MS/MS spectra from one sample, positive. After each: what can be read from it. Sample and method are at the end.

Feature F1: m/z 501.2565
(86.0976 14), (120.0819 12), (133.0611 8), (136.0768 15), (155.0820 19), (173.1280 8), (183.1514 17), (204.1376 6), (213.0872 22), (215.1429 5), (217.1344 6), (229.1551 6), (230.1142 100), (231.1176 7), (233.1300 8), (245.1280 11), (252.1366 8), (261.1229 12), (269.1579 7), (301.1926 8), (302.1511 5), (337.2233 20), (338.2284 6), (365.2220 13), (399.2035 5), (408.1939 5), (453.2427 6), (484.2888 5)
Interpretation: Low-mass fragments fit 136.0768 C8H10NO+, 120.0819 C8H10N+, 86.0976 C5H12N+. Formula: undetermined. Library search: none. RT 168 s.

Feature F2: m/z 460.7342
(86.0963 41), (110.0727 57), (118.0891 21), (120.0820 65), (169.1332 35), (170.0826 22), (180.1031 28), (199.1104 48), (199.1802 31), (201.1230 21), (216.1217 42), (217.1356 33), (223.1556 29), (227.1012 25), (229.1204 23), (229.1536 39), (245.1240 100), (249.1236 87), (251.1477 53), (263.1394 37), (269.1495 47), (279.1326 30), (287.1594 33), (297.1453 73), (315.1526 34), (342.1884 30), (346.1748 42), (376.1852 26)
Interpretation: Low-mass fragments fit 170.0826 C8H12NO3+, 120.0820 C8H10N+, 86.0963 C5H12N+. Formula: undetermined. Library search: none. RT 165 s.

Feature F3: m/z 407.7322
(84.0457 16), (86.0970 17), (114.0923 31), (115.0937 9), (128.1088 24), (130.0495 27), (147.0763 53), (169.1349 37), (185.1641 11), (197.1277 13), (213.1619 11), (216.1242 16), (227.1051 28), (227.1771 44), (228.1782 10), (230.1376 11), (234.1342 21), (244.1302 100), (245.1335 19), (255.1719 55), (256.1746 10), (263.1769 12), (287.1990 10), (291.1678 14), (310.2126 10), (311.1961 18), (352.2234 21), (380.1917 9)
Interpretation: Low-mass fragments fit 169.1349 C9H17N2O+, 147.0763 C5H11N2O3+, 114.0923 C6H12NO+. Formula: undetermined. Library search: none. RT 170 s.

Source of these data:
Species: Flavonifractor plautii
MS platform: maXis
Material: bacterial culture
Method: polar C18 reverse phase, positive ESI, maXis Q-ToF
Extract: methanol
Time: 72 h anaerobic incubation
Medium: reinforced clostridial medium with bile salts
Strain: Clostridium orbiscindens CC43_001K
Project: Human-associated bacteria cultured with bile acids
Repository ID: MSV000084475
